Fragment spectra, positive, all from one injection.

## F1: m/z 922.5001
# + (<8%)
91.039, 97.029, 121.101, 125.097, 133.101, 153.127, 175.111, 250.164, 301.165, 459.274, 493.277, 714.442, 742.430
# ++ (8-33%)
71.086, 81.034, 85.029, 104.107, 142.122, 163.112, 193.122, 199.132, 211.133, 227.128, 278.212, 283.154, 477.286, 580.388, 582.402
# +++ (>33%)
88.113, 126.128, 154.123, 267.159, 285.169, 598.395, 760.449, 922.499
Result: Precursor loses C6H10O5 to 760.449, C12H20O10 to 598.395. Small ions: 133.101 C10H13+, 126.128 C8H16N+, 125.097 C8H13O+, 121.101 C9H13+, 104.107 C5H14NO+, 97.029 C5H5O2+, 91.039 C3H7O3+, 88.113 C5H14N+, 85.029 C4H5O2+, 81.034 C5H5O+, 71.086 C5H11+. RT = 5.5 min

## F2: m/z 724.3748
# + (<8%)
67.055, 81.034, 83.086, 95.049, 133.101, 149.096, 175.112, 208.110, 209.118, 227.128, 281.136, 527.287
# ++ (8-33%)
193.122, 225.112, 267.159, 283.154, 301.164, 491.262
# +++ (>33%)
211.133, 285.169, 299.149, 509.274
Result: Ion formula C33H58NO16+; adduct and structure open. RT = 5.6 min.
Assigned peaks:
  527.287 C27H43O10+
  301.164 C15H25O6+
  299.149 C15H23O6+
  285.169 C15H25O5+
  283.154 C15H23O5+
  267.159 C15H23O4+
  227.128 C12H19O4+
  225.112 C12H17O4+
  211.133 C12H19O3+
  209.118 C12H17O3+
  193.122 C12H17O2+
  175.112 C12H15O+
  149.096 C10H13O+
  133.101 C10H13+
  95.049 C6H7O+
  83.086 C6H11+
  81.034 C5H5O+
  67.055 C5H7+

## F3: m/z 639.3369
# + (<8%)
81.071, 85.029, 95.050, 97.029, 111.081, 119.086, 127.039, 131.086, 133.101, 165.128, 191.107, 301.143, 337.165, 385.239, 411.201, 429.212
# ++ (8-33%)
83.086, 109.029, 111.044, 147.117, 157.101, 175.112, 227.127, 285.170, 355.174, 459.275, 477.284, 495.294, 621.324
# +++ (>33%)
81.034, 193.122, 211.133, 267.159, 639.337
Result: Precursor loses C6H10O5 to 477.284, C6H12O6 to 459.275. Tentative formulas, best first: C33H51O12+ (score 0.85, explains 100%). Top candidate: [M+H]+ of C33H50O12. Under C33H51O12+: fragment formulas: 621.324 C33H49O11+, 495.294 C27H43O8+, 477.284 C27H41O7+, 459.275 C27H39O6+, 429.212 C21H33O9+, 411.201 C21H31O8+, 385.239 C24H33O4+, 355.174 C18H27O7+, 337.165 C18H25O6+, 301.143 C18H21O4+, 285.170 C15H25O5+, 267.159 C15H23O4+, 227.127 C12H19O4+, 211.133 C12H19O3+, 193.122 C12H17O2+, 191.107 C12H15O2+, 175.112 C12H15O+, 165.128 C11H17O+, 157.101 C12H13+, 147.117 C11H15+, 133.101 C10H13+, 131.086 C10H11+, 127.039 C6H7O3+, 119.086 C9H11+, 111.081 C7H11O+, 111.044 C6H7O2+, 109.029 C6H5O2+, 97.029 C5H5O2+, 95.050 C6H7O+, 85.029 C4H5O2+, 83.086 C6H11+, 81.071 C6H9+, 81.034 C5H5O+. RT = 5.5 min

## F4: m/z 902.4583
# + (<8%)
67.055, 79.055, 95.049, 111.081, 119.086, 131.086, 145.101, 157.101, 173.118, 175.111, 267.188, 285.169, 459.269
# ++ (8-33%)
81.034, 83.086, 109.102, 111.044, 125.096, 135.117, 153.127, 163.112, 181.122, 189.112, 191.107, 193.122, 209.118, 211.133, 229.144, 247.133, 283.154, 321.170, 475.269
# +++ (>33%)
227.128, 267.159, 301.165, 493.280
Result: Small ions: 173.118 C9H17O3+, 145.101 C11H13+, 135.117 C10H15+, 131.086 C10H11+, 119.086 C9H11+, 111.081 C7H11O+, 111.044 C6H7O2+, 109.102 C8H13+, 95.049 C6H7O+, 83.086 C6H11+, 81.034 C5H5O+, 79.055 C6H7+, 67.055 C5H7+. RT = 5.7 min

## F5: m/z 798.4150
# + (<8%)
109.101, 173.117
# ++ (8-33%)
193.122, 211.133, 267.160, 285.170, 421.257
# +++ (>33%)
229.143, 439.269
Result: Small ions: 173.117 C9H17O3+, 109.101 C8H13+. RT = 5.6 min

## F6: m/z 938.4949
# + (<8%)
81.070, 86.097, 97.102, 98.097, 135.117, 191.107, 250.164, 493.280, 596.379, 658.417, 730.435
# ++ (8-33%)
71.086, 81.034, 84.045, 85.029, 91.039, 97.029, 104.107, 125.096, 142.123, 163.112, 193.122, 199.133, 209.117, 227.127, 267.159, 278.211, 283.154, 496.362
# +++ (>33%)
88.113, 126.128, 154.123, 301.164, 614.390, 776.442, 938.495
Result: Ion formula probably C44H76NO20+. This ion alone may not settle the call. RT = 5.6 min.
Assigned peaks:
  938.495 C44H76NO20+ (precursor)
  776.442 C38H66NO15+
  658.417 C34H60NO11+
  614.390 C32H56NO10+
  596.379 C32H54NO9+
  496.362 C28H50NO6+
  493.280 C27H41O8+
  301.164 C15H25O6+
  283.154 C15H23O5+
  278.211 C17H28NO2+
  267.159 C15H23O4+
  250.164 C11H24NO5+
  227.127 C12H19O4+
  209.117 C12H17O3+
  199.133 C11H19O3+
  193.122 C12H17O2+
  191.107 C12H15O2+
  163.112 C11H15O+
  154.123 C9H16NO+
  142.123 C8H16NO+
  135.117 C10H15+
  126.128 C8H16N+
  125.096 C8H13O+
  104.107 C5H14NO+
  98.097 C6H12N+
  97.102 C7H13+
  97.029 C5H5O2+
  91.039 C3H7O3+
  88.113 C5H14N+
  86.097 C5H12N+
  85.029 C4H5O2+
  84.045 C4H6NO+
  81.070 C6H9+
  81.034 C5H5O+
  71.086 C5H11+

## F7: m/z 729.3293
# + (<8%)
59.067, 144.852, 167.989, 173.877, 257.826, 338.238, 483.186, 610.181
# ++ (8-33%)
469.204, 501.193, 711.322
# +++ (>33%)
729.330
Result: A weak lead: MGDG 24:4;O6, C33H54O16, [M+Na]+. This ion alone may not settle the call. RT = 5.6 min.
Assigned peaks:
  729.330 C33H54NaO16+ (precursor)
  711.322 C33H52NaO15+ loss of H2O
  501.193 C21H34NaO12+
  469.204 C21H34NaO10+

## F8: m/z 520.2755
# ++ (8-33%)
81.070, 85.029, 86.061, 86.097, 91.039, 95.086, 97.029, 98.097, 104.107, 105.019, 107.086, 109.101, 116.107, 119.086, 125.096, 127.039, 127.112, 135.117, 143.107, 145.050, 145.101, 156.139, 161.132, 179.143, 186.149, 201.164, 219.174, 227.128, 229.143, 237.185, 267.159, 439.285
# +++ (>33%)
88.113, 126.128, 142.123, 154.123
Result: Ion formula probably C24H42NO11+. RT = 5.6 min.
Assigned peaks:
  267.159 C15H23O4+
  237.185 C15H25O2+
  229.143 C12H21O4+
  227.128 C12H19O4+
  219.174 C15H23O+
  201.164 C15H21+
  186.149 C10H20NO2+
  179.143 C12H19O+
  161.132 C12H17+
  156.139 C9H18NO+
  154.123 C9H16NO+
  145.101 C11H13+
  145.050 C6H9O4+
  143.107 C8H15O2+
  142.123 C8H16NO+
  135.117 C10H15+
  127.112 C8H15O+
  127.039 C6H7O3+
  126.128 C8H16N+
  125.096 C8H13O+
  119.086 C9H11+
  116.107 C6H14NO+
  109.101 C8H13+
  107.086 C8H11+
  105.019 C3H5O4+
  104.107 C5H14NO+
  98.097 C6H12N+
  97.029 C5H5O2+
  95.086 C7H11+
  91.039 C3H7O3+
  88.113 C5H14N+
  86.097 C5H12N+
  86.061 C4H8NO+
  85.029 C4H5O2+
  81.070 C6H9+

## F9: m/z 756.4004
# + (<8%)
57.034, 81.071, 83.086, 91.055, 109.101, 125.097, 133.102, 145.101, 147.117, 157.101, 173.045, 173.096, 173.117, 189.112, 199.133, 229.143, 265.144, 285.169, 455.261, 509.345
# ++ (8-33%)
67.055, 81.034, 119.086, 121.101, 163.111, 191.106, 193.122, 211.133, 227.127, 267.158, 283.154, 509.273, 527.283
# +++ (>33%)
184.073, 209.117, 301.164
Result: Small ions: 147.117 C11H15+, 145.101 C11H13+, 133.102 C10H13+, 125.097 C8H13O+, 121.101 C9H13+, 119.086 C9H11+, 109.101 C8H13+, 91.055 C7H7+, 83.086 C6H11+, 81.071 C6H9+, 81.034 C5H5O+, 67.055 C5H7+. RT = 5.8 min

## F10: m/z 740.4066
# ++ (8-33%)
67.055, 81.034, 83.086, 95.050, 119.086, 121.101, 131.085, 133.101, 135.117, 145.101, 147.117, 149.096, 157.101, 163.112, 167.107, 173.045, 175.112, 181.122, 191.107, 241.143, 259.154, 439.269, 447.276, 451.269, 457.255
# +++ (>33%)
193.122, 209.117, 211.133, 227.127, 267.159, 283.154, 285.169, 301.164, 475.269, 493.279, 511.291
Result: Small ions: 157.101 C12H13+, 149.096 C10H13O+, 147.117 C11H15+, 145.101 C11H13+, 135.117 C10H15+, 133.101 C10H13+, 131.085 C10H11+, 121.101 C9H13+, 119.086 C9H11+, 95.050 C6H7O+, 83.086 C6H11+, 81.034 C5H5O+, 67.055 C5H7+. RT = 5.6 min

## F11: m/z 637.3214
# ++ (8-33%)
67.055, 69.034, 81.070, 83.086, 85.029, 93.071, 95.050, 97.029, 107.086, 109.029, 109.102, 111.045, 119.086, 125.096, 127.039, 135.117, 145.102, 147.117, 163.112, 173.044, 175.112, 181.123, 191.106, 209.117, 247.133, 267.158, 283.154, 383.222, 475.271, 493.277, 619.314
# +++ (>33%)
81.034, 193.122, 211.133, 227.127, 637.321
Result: Ion formula probably C33H49O12+. This ion alone may not settle the call. RT = 5.7 min.
Assigned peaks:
  637.321 C33H49O12+ (precursor)
  619.314 C33H47O11+ loss of H2O
  475.271 C27H39O7+
  383.222 C24H31O4+
  283.154 C15H23O5+
  247.133 C15H19O3+
  227.127 C12H19O4+
  211.133 C12H19O3+
  209.117 C12H17O3+
  193.122 C12H17O2+
  191.106 C12H15O2+
  181.123 C11H17O2+
  175.112 C12H15O+
  173.044 C7H9O5+
  163.112 C11H15O+
  147.117 C11H15+
  145.102 C11H13+
  135.117 C10H15+
  127.039 C6H7O3+
  125.096 C8H13O+
  119.086 C9H11+
  111.045 C6H7O2+
  109.102 C8H13+
  109.029 C6H5O2+
  107.086 C8H11+
  97.029 C5H5O2+
  95.050 C6H7O+
  93.071 C7H9+
  85.029 C4H5O2+
  83.086 C6H11+
  81.070 C6H9+
  81.034 C5H5O+
  69.034 C4H5O+
  67.055 C5H7+

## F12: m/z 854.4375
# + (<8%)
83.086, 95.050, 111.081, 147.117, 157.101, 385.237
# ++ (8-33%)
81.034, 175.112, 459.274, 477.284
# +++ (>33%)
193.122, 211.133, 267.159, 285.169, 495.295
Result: Ion formula probably C39H68NO19+. RT = 5.5 min.
Assigned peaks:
  495.295 C27H43O8+
  477.284 C27H41O7+
  459.274 C27H39O6+
  385.237 C24H33O4+
  285.169 C15H25O5+
  267.159 C15H23O4+
  211.133 C12H19O3+
  193.122 C12H17O2+
  175.112 C12H15O+
  157.101 C12H13+
  147.117 C11H15+
  111.081 C7H11O+
  95.050 C6H7O+
  83.086 C6H11+
  81.034 C5H5O+

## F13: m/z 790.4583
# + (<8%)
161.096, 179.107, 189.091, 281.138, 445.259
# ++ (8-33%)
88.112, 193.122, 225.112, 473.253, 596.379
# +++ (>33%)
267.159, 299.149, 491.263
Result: Ion formula C39H68NO15+; adduct and structure open. Likely class: Steroids and steroid derivatives. A better scan would help confirm this. RT = 5.8 min.
Assigned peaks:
  596.379 C32H54NO9+
  299.149 C15H23O6+
  281.138 C15H21O5+
  267.159 C15H23O4+
  225.112 C12H17O4+
  193.122 C12H17O2+
  189.091 C12H13O2+
  179.107 C11H15O2+
  161.096 C11H13O+

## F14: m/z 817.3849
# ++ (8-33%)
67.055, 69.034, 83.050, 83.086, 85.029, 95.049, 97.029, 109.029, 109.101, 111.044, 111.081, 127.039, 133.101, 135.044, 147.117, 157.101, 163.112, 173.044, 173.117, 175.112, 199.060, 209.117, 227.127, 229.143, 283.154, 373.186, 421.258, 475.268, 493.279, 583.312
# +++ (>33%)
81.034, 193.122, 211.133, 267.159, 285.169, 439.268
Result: Ion formula probably C39H61O18+. RT = 5.7 min.
Assigned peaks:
  583.312 C30H47O11+
  493.279 C27H41O8+
  475.268 C27H39O7+
  439.268 C24H39O7+
  421.258 C24H37O6+
  373.186 C18H29O8+
  285.169 C15H25O5+
  283.154 C15H23O5+
  267.159 C15H23O4+
  229.143 C12H21O4+
  227.127 C12H19O4+
  211.133 C12H19O3+
  209.117 C12H17O3+
  199.060 C9H11O5+
  193.122 C12H17O2+
  175.112 C12H15O+
  173.117 C9H17O3+
  173.044 C7H9O5+
  163.112 C11H15O+
  157.101 C12H13+
  147.117 C11H15+
  135.044 C8H7O2+
  133.101 C10H13+
  127.039 C6H7O3+
  111.081 C7H11O+
  111.044 C6H7O2+
  109.101 C8H13+
  109.029 C6H5O2+
  97.029 C5H5O2+
  95.049 C6H7O+
  85.029 C4H5O2+
  83.086 C6H11+
  83.050 C5H7O+
  81.034 C5H5O+
  69.034 C4H5O+
  67.055 C5H7+

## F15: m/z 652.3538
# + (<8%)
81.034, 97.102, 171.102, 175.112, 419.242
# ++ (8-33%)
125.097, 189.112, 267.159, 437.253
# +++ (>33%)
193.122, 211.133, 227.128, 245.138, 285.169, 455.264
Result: Small ions: 171.102 C9H15O3+, 125.097 C8H13O+, 81.034 C5H5O+. RT = 5.8 min

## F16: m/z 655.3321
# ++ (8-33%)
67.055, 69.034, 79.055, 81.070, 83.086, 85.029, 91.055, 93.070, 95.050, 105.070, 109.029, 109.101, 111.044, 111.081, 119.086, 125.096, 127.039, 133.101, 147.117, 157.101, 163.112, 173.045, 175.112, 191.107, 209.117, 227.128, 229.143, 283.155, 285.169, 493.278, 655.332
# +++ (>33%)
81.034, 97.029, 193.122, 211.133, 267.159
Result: Ion formula probably C33H51O13+. RT = 5.7 min.
Assigned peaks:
  655.332 C33H51O13+ (precursor)
  493.278 C27H41O8+
  285.169 C15H25O5+
  283.155 C15H23O5+
  267.159 C15H23O4+
  229.143 C12H21O4+
  227.128 C12H19O4+
  211.133 C12H19O3+
  209.117 C12H17O3+
  193.122 C12H17O2+
  191.107 C12H15O2+
  175.112 C12H15O+
  173.045 C7H9O5+
  163.112 C11H15O+
  157.101 C12H13+
  147.117 C11H15+
  133.101 C10H13+
  127.039 C6H7O3+
  125.096 C8H13O+
  119.086 C9H11+
  111.081 C7H11O+
  111.044 C6H7O2+
  109.101 C8H13+
  109.029 C6H5O2+
  105.070 C8H9+
  97.029 C5H5O2+
  95.050 C6H7O+
  93.070 C7H9+
  91.055 C7H7+
  85.029 C4H5O2+
  83.086 C6H11+
  81.070 C6H9+
  81.034 C5H5O+
  79.055 C6H7+
  69.034 C4H5O+
  67.055 C5H7+

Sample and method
Species: Malvaviscus arboreus
Instrument: Orbitrap Fusion
Run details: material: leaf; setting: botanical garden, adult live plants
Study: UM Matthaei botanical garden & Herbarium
